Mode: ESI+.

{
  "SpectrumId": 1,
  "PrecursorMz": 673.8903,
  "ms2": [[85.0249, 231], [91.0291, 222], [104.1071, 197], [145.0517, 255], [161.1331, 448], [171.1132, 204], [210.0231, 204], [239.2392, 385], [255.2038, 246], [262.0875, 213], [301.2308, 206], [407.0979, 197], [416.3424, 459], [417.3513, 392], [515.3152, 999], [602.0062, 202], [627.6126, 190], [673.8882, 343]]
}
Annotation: Small ions: 171.1132 C8H15N2O2+, 161.1331 C12H17+, 104.1071 C5H14NO+, 91.0291 C5H3N2+. Possible markers: 104.1071 (choline). Retention 398 s.

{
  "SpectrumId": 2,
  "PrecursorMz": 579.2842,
  "ms2": [[212.9829, 69], [230.9933, 106], [249.0007, 139], [341.0501, 64, "C9H18NaO10S+"], [353.2660, 999, "C19H38NaO4+"], [354.2714, 231], [579.2823, 94, "precursor"]]
}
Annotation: A weak lead: SQMG 16:0, C25H48O11S, [M+Na]+. Retention 402 s.

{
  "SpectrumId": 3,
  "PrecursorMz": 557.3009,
  "ms2": [[95.0858, 110, "C7H11+"], [109.1018, 88, "C8H13+"], [123.1167, 51, "C9H15+"], [191.0022, 45], [221.2279, 55], [239.2367, 552, "C16H31O+"], [240.2411, 98], [257.2469, 182, "C16H33O2+"], [313.2737, 999, "C19H37O3+"], [314.2776, 212]]
}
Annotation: A weak lead: SQMG 16:0, C25H48O11S, [M+H]+. Retention 403 s.

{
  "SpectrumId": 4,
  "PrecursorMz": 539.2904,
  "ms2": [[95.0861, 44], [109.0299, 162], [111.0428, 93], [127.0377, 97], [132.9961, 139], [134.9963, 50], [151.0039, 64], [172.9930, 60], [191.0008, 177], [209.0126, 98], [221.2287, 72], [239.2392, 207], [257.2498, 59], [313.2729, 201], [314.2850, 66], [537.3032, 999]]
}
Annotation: Tentative composition C25H47O10S+. This ion alone may not settle the call. Retention 404 s.

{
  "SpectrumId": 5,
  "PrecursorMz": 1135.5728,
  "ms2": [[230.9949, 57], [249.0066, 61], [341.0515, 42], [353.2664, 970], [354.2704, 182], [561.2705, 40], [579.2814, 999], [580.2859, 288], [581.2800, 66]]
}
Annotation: Tentative composition C50H96NaO22S2+. Some main peaks are unassigned, so the spectrum may be mixed. Retention 405 s.

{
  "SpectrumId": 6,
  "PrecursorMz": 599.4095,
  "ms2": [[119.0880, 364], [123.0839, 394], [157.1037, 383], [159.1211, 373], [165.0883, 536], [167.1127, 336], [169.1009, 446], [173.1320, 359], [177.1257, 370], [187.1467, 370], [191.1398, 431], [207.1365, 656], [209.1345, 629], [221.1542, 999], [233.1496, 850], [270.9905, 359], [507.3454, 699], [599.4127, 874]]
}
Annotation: Tentative composition C40H55O4+. A better scan would help confirm this. Some main peaks are unassigned, so the spectrum may be mixed. Retention 411 s.

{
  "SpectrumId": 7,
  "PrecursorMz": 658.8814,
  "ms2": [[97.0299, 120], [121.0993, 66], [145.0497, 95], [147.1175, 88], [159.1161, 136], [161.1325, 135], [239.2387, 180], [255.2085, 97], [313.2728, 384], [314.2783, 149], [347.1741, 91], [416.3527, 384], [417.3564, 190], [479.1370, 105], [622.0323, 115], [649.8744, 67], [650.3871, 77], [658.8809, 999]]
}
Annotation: Small ions: 161.1325 C12H17+, 147.1175 C11H15+. Retention 412 s.

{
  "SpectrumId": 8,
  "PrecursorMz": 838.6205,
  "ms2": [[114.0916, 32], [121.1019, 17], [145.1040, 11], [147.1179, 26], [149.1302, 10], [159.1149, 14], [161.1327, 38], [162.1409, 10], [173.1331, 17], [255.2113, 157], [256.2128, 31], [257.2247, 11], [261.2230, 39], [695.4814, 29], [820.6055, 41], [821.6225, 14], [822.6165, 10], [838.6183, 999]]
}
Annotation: Losses from the precursor: H2O to 820.6055. Small ions: 173.1331 C13H17+, 161.1327 C12H17+, 121.1019 C9H13+, 114.0916 C6H12NO+. Retention 413 s.

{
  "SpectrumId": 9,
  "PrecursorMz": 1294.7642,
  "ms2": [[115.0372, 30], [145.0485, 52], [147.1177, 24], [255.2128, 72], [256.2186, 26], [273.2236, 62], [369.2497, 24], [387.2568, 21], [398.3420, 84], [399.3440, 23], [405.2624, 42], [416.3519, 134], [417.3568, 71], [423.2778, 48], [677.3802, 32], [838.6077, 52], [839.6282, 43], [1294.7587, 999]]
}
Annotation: Small ions: 147.1177 C11H15+. Retention 413 s.

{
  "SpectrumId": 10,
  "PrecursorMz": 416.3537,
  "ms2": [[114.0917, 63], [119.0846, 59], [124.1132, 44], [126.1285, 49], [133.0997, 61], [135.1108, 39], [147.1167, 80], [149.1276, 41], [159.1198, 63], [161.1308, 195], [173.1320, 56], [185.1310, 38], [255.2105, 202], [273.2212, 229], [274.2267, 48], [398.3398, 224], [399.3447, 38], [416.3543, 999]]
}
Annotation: Composition C27H46NO2+; not identified further. A better scan would help confirm this. Retention 413 s.

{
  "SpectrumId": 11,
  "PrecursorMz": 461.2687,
  "ms2": [[95.0862, 175, "C7H11+"], [98.9837, 273, "H4O4P+"], [105.0719, 150], [107.0869, 85], [109.1000, 150], [121.0994, 87], [127.0156, 269, "C2H8O4P+"], [133.1010, 76, "C10H13+"], [135.1185, 107], [147.1201, 131], [149.1294, 91], [155.0111, 91, "C3H8O5P+"], [165.0901, 375], [183.0432, 124], [201.0527, 95, "C5H14O6P+"], [261.2193, 125], [335.2568, 999, "C21H35O3+"], [336.2601, 242]]
}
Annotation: C23H42O7P+; most likely C23H41O7P as [M+H]+. No structure assigned. Likely class: Glycerophospholipids. Retention 420 s.
Ranked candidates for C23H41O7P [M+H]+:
- CCC=CCC=CCC=CCCCCCCCC(=O)OCC(O)COP(=O)(O)OCC (35%)
- not listed (65%)

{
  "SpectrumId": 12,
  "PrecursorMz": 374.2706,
  "ms2": [[107.0522, 51], [123.0434, 999, "C7H7O2+"], [124.0448, 73], [145.0638, 146], [147.0757, 75], [149.0601, 238, "C9H9O2+"], [163.0728, 119], [171.0835, 65], [177.0917, 111, "C11H13O2+"], [247.9287, 61], [254.9282, 51], [264.9820, 48], [269.9391, 70], [283.9615, 52], [301.1793, 171, "C19H25O3+"], [313.9553, 48], [371.9641, 49], [374.2655, 302, "precursor"]]
}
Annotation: Tentative composition C23H36NO3+. A better scan would help confirm this. Retention 420 s.

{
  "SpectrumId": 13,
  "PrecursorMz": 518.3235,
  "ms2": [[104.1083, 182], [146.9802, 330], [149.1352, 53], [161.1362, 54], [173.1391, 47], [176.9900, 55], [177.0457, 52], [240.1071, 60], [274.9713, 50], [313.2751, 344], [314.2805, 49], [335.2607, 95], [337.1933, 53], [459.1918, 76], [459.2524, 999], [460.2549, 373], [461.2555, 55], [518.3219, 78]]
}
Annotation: Composition C24H50NNaO7P+; not identified further. A better scan would help confirm this. Retention 424 s.

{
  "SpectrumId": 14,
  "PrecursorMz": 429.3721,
  "ms2": [[106.0486, 66], [121.0633, 80], [149.0958, 999, "C10H13O+"], [150.0994, 109], [157.1029, 60], [174.1038, 214, "C12H14O+•"], [175.1023, 142], [176.1146, 95], [188.1204, 62], [189.1285, 784, "C13H17O+"], [190.1263, 96], [201.1623, 67], [203.1441, 152, "C14H19O+"], [285.1814, 64], [311.0317, 64], [349.8301, 70], [411.3579, 67], [427.2828, 119]]
}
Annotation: Tentative composition C29H49O2+. A better scan would help confirm this. Retention 425 s.

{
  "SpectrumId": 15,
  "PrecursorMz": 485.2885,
  "ms2": [[155.0085, 55], [173.0220, 108, "C3H10O6P+"], [239.2394, 59], [313.2729, 999, "C19H37O3+"], [314.2763, 225], [419.1792, 79]]
}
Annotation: Probably LPG 16:0, C22H45O9P, as [M+H]+. This ion alone may not settle the call. Retention 426 s.

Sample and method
Source: Homo sapiens and Solanum lycopersicum mixture
Instrument: maXis
Study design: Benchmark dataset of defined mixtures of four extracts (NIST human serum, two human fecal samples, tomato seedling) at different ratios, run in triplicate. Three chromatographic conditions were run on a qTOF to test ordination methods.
Sample metadata: serum percent: 0; extract: 70/30 methanol/water, SPE Oasis HLB; material: mixture of human serum (NIST SRM 1950), human fecal extracts and tomato seedling extract
Title: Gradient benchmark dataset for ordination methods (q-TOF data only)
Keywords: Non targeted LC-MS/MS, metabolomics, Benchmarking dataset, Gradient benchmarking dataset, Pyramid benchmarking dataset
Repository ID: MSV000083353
